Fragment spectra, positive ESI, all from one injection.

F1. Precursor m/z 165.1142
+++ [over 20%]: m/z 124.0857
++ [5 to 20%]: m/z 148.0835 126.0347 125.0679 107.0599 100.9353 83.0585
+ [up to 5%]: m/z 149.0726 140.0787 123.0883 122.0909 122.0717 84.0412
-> Small ions: 107.0599 C6H7N2+. Formula candidates: C8H13N4+ (score 0.08, explains 36%). RT = 9.5 min

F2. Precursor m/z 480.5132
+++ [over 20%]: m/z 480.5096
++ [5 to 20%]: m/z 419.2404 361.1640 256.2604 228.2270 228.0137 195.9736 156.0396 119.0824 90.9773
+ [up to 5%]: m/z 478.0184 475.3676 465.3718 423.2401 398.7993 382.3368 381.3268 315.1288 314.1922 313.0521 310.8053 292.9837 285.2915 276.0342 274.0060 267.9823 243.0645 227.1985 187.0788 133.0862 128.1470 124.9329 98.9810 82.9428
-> Ion formula probably C32H66NO+. RT = 9.5 min

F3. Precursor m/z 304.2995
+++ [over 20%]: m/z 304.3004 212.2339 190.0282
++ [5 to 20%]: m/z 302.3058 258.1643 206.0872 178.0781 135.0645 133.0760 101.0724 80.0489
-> Ion formula probably C21H38N+. RT = 9.6 min

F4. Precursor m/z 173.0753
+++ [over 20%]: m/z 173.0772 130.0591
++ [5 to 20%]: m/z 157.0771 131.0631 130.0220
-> Ion formula probably C6H10N3O3+. What was isolated is the M+1 isotope of that ion. RT = 9.6 min

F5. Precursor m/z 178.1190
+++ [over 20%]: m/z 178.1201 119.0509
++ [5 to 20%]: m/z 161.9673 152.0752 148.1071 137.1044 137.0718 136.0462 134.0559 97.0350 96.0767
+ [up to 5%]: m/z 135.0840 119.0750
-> Ion formula probably C9H17NNaO+. A better scan would help confirm this. RT = 9.7 min

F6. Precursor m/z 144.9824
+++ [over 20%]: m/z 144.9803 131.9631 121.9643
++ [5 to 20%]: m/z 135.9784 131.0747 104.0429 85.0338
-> Ion formula probably C5H2N2NaS+. Much of the strong signal is not assigned to this ion. RT = 9.7 min

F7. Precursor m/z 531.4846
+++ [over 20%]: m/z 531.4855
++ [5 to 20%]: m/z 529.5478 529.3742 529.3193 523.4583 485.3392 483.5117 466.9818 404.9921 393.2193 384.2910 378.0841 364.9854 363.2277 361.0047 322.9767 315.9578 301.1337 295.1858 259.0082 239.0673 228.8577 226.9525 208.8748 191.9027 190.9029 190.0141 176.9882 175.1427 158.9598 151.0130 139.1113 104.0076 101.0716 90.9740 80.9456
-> Ion formula probably C32H64N2NaO2+. This ion alone may not settle the call. RT = 9.7 min

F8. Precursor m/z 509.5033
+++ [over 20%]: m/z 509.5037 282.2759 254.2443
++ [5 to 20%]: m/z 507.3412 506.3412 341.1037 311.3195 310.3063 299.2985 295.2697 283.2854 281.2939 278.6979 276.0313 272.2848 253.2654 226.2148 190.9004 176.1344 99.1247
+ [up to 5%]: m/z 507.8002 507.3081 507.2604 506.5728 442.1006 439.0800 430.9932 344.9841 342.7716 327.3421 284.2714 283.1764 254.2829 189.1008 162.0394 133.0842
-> Ion formula C32H65N2O2+; adduct and structure open. A better scan would help confirm this. RT = 9.7 min

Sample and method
Instrument: maXis
Study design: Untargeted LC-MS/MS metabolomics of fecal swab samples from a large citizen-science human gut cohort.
Sample: run type: blank
Study: AmericanGut3K dataset
Accession: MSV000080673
